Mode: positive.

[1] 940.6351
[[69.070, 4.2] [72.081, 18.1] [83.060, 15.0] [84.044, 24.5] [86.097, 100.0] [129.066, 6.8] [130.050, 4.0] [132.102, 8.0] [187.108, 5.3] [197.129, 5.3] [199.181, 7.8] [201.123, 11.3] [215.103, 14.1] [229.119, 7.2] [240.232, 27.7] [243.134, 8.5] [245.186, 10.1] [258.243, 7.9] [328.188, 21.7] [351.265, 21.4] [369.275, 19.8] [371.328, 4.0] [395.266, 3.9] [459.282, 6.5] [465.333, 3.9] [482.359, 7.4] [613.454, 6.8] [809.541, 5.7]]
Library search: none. Formula: undetermined. Fragments with one fitting formula: 132.102 C6H14NO2+, 129.066 C5H9N2O2+, 86.097 C5H12N+, 84.044 C4H6NO+, 83.060 C4H7N2+, 72.081 C4H10N+. Possible markers: 86.097 (leucine or isoleucine immonium), 84.044 (glutamate or glutamine fragment). Elutes at 397 s.

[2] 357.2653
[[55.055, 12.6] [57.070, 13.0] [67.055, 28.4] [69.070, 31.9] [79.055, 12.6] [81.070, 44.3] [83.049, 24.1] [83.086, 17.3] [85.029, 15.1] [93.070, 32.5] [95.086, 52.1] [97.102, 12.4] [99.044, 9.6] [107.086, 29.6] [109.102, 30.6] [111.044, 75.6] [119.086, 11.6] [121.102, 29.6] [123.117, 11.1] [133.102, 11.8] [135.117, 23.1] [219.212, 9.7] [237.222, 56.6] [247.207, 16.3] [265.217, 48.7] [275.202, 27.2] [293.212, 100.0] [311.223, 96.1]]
Likely formula C20H36O5 ([M+H]+, ion C20H37O5+). Elutes at 421 s.
Peak formulas, by exact mass: 265.217 C17H29O2+ (C3H8O3 lost) | 247.207 C17H27O+ | 237.222 C16H29O+ | 135.117 C10H15+ | 133.102 C10H13+ | 123.117 C9H15+ | 121.102 C9H13+ | 119.086 C9H11+ | 111.044 C6H7O2+ | 109.102 C8H13+ | 107.086 C8H11+ | 99.044 C5H7O2+ | 97.102 C7H13+ | 95.086 C7H11+ | 93.070 C7H9+ | 85.029 C4H5O2+ | 83.086 C6H11+ | 83.049 C5H7O+ | 81.070 C6H9+ | 79.055 C6H7+ | 69.070 C5H9+ | 67.055 C5H7+ | 57.070 C4H9+ | 55.055 C4H7+

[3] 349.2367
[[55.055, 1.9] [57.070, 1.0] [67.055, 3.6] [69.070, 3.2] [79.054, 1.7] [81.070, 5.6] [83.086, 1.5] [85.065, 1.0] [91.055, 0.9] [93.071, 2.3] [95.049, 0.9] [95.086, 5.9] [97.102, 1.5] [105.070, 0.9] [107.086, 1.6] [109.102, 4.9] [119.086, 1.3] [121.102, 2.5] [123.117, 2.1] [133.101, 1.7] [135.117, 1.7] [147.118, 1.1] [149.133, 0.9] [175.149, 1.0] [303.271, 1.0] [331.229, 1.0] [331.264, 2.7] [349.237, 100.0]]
Tentative composition C19H34NaO4+. Elutes at 418 s.
Peak formulas, by exact mass: 349.237 C19H34NaO4+ precursor | 175.149 C13H19+ | 149.133 C11H17+ | 147.118 C11H15+ | 135.117 C10H15+ | 133.101 C10H13+ | 123.117 C9H15+ | 121.102 C9H13+ | 119.086 C9H11+ | 109.102 C8H13+ | 107.086 C8H11+ | 105.070 C8H9+ | 97.102 C7H13+ | 95.086 C7H11+ | 95.049 C6H7O+ | 93.071 C7H9+ | 91.055 C7H7+ | 85.065 C5H9O+ | 83.086 C6H11+ | 81.070 C6H9+ | 79.054 C6H7+ | 69.070 C5H9+ | 67.055 C5H7+ | 57.070 C4H9+ | 55.055 C4H7+

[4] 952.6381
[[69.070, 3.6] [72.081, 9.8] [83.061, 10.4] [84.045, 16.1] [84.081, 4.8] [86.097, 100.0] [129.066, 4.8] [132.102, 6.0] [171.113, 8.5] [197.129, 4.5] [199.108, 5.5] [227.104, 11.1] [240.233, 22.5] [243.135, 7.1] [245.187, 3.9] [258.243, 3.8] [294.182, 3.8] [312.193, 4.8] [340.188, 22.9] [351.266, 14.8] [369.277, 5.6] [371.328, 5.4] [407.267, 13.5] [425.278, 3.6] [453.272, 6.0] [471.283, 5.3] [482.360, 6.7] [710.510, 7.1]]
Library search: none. Formula: undetermined. Fragments with one fitting formula: 171.113 C8H15N2O2+, 132.102 C6H14NO2+, 86.097 C5H12N+, 84.045 C4H6NO+, 83.061 C4H7N2+, 72.081 C4H10N+. Possible markers: 86.097 (leucine or isoleucine immonium), 84.045 (glutamate or glutamine fragment). Elutes at 419 s.

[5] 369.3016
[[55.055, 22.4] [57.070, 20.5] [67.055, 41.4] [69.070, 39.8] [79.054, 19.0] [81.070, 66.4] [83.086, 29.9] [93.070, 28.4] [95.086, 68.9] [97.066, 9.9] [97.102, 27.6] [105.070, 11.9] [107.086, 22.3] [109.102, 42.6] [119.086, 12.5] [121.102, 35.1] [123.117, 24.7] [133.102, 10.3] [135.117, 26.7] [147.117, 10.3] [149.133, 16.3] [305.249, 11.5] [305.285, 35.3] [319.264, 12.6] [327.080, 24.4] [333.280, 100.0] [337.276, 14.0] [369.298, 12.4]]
Ion formula C22H41O4+; adduct and structure open. Elutes at 432 s.
Peak formulas, by exact mass: 369.298 C22H41O4+ precursor | 319.264 C21H35O2+ (CH6O2 lost) | 305.285 C21H37O+ (CH2O2 + H2O lost) | 149.133 C11H17+ | 147.117 C11H15+ | 135.117 C10H15+ | 133.102 C10H13+ | 123.117 C9H15+ | 121.102 C9H13+ | 119.086 C9H11+ | 109.102 C8H13+ | 107.086 C8H11+ | 105.070 C8H9+ | 97.102 C7H13+ | 97.066 C6H9O+ | 95.086 C7H11+ | 93.070 C7H9+ | 83.086 C6H11+ | 81.070 C6H9+ | 79.054 C6H7+ | 69.070 C5H9+ | 67.055 C5H7+ | 57.070 C4H9+ | 55.055 C4H7+

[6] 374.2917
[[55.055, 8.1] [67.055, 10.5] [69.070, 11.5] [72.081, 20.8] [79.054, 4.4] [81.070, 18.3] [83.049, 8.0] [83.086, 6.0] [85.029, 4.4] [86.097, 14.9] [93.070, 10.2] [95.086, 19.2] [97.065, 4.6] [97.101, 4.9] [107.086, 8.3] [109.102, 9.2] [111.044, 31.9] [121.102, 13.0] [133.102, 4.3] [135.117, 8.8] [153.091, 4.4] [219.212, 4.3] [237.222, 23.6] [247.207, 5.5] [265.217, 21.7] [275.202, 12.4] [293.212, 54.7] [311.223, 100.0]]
Ion formula C20H40NO5+; adduct and structure open. Elutes at 421 s.
Peak formulas, by exact mass: 293.212 C18H29O3+ (C2H11NO2 lost) | 275.202 C18H27O2+ (C2H13NO3 lost) | 153.091 C9H13O2+ | 135.117 C10H15+ | 121.102 C9H13+ | 111.044 C6H7O2+ | 109.102 C8H13+ | 107.086 C8H11+ | 97.101 C7H13+ | 97.065 C6H9O+ | 95.086 C7H11+ | 93.070 C7H9+ | 85.029 C4H5O2+ | 83.086 C6H11+ | 83.049 C5H7O+ | 81.070 C6H9+ | 79.054 C6H7+ | 69.070 C5H9+ | 67.055 C5H7+ | 55.055 C4H7+

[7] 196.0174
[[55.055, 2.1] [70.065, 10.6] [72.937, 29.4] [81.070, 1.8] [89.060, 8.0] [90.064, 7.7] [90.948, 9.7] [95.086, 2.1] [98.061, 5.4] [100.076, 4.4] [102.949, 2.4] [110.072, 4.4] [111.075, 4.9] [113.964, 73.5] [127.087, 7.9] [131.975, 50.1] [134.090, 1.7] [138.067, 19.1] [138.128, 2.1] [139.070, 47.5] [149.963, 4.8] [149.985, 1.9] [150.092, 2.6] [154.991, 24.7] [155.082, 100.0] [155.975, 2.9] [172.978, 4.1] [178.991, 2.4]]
Likely iron adduct ion: FeC6H10N3O+. Elutes at 432 s.

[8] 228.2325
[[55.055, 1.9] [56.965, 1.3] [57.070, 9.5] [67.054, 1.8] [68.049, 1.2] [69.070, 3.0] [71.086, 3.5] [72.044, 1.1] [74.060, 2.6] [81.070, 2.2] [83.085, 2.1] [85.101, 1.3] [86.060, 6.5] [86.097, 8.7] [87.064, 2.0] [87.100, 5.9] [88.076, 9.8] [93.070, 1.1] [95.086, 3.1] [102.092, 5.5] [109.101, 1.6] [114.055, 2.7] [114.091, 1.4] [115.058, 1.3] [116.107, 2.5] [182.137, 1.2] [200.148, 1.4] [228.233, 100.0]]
[M+H]+ of C14H29NO; probably Tetradecanamide, CCCCCCCCCCCCCC(N)=O or a near isomer. Elutes at 390 s.
Peak formulas, by exact mass: 228.233 C14H30NO+ precursor | 116.107 C6H14NO+ | 114.091 C6H12NO+ | 109.101 C8H13+ | 102.092 C5H12NO+ | 95.086 C7H11+ | 93.070 C7H9+ | 88.076 C4H10NO+ | 86.097 C5H12N+ | 86.060 C4H8NO+ | 85.101 C6H13+ | 83.085 C6H11+ | 81.070 C6H9+ | 74.060 C3H8NO+ | 72.044 C3H6NO+ | 71.086 C5H11+ | 69.070 C5H9+ | 68.049 C4H6N+ | 67.054 C5H7+ | 57.070 C4H9+ | 55.055 C4H7+
Ranked candidates for C14H29NO [M+H]+: Tetradecanamide, CCCCCCCCCCCCCC(N)=O (0.40) | something else (0.60)

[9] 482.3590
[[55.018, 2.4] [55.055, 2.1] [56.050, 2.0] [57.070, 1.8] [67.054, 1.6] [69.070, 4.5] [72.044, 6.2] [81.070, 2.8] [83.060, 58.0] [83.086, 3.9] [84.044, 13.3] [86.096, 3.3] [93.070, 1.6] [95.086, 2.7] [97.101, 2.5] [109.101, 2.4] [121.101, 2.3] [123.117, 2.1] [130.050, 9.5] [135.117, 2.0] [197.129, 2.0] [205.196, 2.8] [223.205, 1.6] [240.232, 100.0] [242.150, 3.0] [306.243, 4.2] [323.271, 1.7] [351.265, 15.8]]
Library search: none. Tentative formulas, best first: C26H48N3O5+ (100% of fragment height). Assuming C26H48N3O5+: fragments: 351.265 C20H35N2O3+, 306.243 C19H32NO2+, 240.232 C15H30NO+, 130.050 C5H8NO3+, 84.044 C4H6NO+, 83.060 C4H7N2+, 72.044 C3H6NO+, 69.070 C5H9+. Elutes at 394 s.

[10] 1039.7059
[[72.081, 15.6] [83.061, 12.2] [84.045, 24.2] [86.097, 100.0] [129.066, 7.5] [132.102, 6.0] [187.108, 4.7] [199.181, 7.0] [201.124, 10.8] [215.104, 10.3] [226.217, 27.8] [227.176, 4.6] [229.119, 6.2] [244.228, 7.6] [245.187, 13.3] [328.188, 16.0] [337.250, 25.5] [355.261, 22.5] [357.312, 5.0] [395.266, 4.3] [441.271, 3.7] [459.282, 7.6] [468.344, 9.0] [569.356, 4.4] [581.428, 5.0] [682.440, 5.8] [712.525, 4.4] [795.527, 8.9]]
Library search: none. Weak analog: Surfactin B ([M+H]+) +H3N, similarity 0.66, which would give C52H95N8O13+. Formula: undetermined. Fragments with one fitting formula: 132.102 C6H14NO2+, 129.066 C5H9N2O2+, 86.097 C5H12N+, 84.045 C4H6NO+, 83.061 C4H7N2+, 72.081 C4H10N+. Possible markers: 86.097 (leucine or isoleucine immonium), 84.045 (glutamate or glutamine fragment). Elutes at 416 s.

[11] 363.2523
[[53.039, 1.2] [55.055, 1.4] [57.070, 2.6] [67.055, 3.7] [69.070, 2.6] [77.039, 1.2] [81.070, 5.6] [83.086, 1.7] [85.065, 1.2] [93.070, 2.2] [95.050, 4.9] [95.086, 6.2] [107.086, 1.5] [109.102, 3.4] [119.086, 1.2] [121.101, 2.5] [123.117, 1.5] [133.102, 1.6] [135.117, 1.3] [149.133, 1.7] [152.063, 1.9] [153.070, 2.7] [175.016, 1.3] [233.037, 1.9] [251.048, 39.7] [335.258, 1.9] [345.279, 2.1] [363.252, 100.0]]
Ion formula C20H36NaO4+; adduct and structure open. This ion alone may not settle the call. Elutes at 432 s.

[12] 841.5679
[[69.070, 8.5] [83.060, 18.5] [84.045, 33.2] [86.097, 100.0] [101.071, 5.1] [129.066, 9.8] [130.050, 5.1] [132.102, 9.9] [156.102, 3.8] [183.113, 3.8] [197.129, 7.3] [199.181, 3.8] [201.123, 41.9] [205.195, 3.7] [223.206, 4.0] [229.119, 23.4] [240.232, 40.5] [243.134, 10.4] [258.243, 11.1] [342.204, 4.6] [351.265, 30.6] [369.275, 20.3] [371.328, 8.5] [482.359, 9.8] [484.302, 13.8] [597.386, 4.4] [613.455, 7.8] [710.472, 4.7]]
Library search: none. Formula: undetermined. Fragments with one fitting formula: 132.102 C6H14NO2+, 130.050 C5H8NO3+, 129.066 C5H9N2O2+, 101.071 C4H9N2O+, 86.097 C5H12N+, 84.045 C4H6NO+, 83.060 C4H7N2+, 69.070 C5H9+. Possible markers: 86.097 (leucine or isoleucine immonium), 84.045 (glutamate or glutamine fragment). Elutes at 406 s.

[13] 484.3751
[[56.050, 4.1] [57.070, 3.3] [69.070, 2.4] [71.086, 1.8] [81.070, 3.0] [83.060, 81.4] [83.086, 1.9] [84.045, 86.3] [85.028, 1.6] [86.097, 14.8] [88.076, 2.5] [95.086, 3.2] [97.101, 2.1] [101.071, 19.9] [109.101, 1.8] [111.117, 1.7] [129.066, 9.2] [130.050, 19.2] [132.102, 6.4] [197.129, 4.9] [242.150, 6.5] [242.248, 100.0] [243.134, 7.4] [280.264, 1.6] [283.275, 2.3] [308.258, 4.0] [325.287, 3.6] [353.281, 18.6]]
Likely formula C26H49N3O5 ([M+H]+, ion C26H50N3O5+). Likely class: Carboxylic acids and derivatives. Elutes at 401 s.
Peak formulas, by exact mass: 353.281 C20H37N2O3+ | 243.134 C11H19N2O4+ | 242.248 C15H32NO+ | 242.150 C11H20N3O3+ | 197.129 C10H17N2O2+ | 132.102 C6H14NO2+ | 130.050 C5H8NO3+ | 129.066 C5H9N2O2+ | 101.071 C4H9N2O+ | 86.097 C5H12N+ | 84.045 C4H6NO+ | 83.060 C4H7N2+ | 56.050 C3H6N+
Ranked candidates for C26H49N3O5 [M+H]+: CCCCCCCCCCCCCCC(=O)NC(CCC(N)=O)C(=O)NC(CC(C)C)C(=O)O (in silico) (0.11) | CCCCCCCCCCCCCCC(=O)NC(CC(C)C)C(=O)NC(CCC(N)=O)C(=O)O (in silico) (0.03) | something else (0.86)

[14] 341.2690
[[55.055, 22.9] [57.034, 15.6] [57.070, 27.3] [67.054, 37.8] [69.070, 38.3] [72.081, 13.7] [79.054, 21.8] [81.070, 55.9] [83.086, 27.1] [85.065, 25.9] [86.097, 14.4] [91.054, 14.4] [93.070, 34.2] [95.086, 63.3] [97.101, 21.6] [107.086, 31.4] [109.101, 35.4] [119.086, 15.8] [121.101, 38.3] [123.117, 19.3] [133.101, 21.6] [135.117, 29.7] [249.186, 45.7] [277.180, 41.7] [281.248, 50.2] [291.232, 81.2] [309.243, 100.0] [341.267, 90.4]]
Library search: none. Formula: undetermined. Neutral losses: CH4O to 309.243, C2H4O2 to 281.248. Fragments with one fitting formula: 135.117 C10H15+, 133.101 C10H13+, 123.117 C9H15+, 121.101 C9H13+, 119.086 C9H11+, 109.101 C8H13+, 107.086 C8H11+, 97.101 C7H13+, 95.086 C7H11+, 93.070 C7H9+, 91.054 C7H7+, 86.097 C5H12N+, 85.065 C5H9O+, 83.086 C6H11+, 81.070 C6H9+, 79.054 C6H7+, 72.081 C4H10N+, 69.070 C5H9+, 67.054 C5H7+, 57.070 C4H9+, 57.034 C3H5O+, 55.055 C4H7+. Elutes at 403 s.

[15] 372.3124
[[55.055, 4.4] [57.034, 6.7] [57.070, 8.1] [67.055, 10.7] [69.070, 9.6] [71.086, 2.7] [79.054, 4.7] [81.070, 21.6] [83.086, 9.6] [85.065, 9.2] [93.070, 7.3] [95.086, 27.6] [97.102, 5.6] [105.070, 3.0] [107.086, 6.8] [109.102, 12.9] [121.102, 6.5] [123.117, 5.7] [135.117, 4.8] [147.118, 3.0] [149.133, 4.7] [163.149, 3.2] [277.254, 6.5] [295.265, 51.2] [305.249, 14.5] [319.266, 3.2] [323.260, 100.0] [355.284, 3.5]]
Likely formula C21H38O4 ([M+NH4]+, ion C21H42NO4+). Elutes at 430 s.

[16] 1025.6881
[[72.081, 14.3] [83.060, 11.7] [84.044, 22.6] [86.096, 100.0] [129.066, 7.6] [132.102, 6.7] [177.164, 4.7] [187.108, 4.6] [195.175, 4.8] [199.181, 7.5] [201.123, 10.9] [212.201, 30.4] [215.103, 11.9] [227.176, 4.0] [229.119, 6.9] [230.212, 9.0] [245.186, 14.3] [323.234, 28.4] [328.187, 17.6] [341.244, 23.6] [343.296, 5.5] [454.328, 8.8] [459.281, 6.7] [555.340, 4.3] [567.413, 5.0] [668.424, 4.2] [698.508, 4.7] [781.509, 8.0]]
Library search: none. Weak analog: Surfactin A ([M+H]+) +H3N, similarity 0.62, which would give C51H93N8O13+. Formula: undetermined. Fragments with one fitting formula: 132.102 C6H14NO2+, 129.066 C5H9N2O2+, 86.096 C5H12N+, 84.044 C4H6NO+, 83.060 C4H7N2+, 72.081 C4H10N+. Possible markers: 86.096 (leucine or isoleucine immonium), 84.044 (glutamate or glutamine fragment). Elutes at 388 s.

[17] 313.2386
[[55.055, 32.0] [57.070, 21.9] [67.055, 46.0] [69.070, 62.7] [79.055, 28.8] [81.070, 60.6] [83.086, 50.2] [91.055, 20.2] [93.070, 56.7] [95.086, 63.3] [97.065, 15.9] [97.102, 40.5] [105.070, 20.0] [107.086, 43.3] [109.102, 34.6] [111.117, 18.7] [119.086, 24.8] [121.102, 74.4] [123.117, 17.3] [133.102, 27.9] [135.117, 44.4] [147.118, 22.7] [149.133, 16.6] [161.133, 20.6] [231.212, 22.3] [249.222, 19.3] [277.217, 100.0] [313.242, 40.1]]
Ion formula C18H33O4+; adduct and structure open. Elutes at 420 s.
Peak formulas, by exact mass: 231.212 C17H27+ (CH6O4 lost) | 161.133 C12H17+ | 149.133 C11H17+ | 147.118 C11H15+ | 135.117 C10H15+ | 133.102 C10H13+ | 123.117 C9H15+ | 121.102 C9H13+ | 119.086 C9H11+ | 111.117 C8H15+ | 109.102 C8H13+ | 107.086 C8H11+ | 105.070 C8H9+ | 97.102 C7H13+ | 97.065 C6H9O+ | 95.086 C7H11+ | 93.070 C7H9+ | 91.055 C7H7+ | 83.086 C6H11+ | 81.070 C6H9+ | 79.055 C6H7+ | 69.070 C5H9+ | 67.055 C5H7+ | 57.070 C4H9+ | 55.055 C4H7+

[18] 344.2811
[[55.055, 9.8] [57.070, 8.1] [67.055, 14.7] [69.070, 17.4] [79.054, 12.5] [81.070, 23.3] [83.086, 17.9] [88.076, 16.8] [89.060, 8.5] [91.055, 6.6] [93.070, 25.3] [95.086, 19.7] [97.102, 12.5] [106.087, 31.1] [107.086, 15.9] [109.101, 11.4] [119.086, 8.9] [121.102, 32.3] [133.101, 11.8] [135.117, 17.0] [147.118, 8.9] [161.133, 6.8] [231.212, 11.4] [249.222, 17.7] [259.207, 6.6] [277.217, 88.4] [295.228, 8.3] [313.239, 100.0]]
Ion formula C19H38NO4+; adduct and structure open. Elutes at 420 s.
Peak formulas, by exact mass: 249.222 C17H29O+ (C2H9NO3 lost) | 161.133 C12H17+ | 147.118 C11H15+ | 135.117 C10H15+ | 133.101 C10H13+ | 121.102 C9H13+ | 119.086 C9H11+ | 109.101 C8H13+ | 107.086 C8H11+ | 97.102 C7H13+ | 95.086 C7H11+ | 93.070 C7H9+ | 91.055 C7H7+ | 83.086 C6H11+ | 81.070 C6H9+ | 79.054 C6H7+ | 69.070 C5H9+ | 67.055 C5H7+ | 57.070 C4H9+ | 55.055 C4H7+

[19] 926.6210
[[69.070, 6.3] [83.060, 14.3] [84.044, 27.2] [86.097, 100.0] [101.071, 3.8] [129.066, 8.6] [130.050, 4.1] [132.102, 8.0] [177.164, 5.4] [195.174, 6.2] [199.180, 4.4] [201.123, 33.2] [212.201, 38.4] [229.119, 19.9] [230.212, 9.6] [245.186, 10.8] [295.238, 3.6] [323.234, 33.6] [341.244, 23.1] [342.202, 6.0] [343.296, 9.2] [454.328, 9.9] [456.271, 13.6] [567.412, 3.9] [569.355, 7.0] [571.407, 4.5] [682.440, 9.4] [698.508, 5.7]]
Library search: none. Formula: undetermined. Fragments with one fitting formula: 132.102 C6H14NO2+, 129.066 C5H9N2O2+, 86.097 C5H12N+, 84.044 C4H6NO+, 83.060 C4H7N2+, 69.070 C5H9+. Possible markers: 86.097 (leucine or isoleucine immonium), 84.044 (glutamate or glutamine fragment). Elutes at 397 s.

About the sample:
Species: Bacillus licheniformis
Acquired on: Q Exactive Plus
Preparation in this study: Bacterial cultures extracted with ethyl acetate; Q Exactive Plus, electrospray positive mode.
Extract: ethyl acetate
Material: bacterial culture extract from marine coral isolate
Method: Q Exactive Plus, positive ESI
Project: 18 Bacterial Strains 03092020
MassIVE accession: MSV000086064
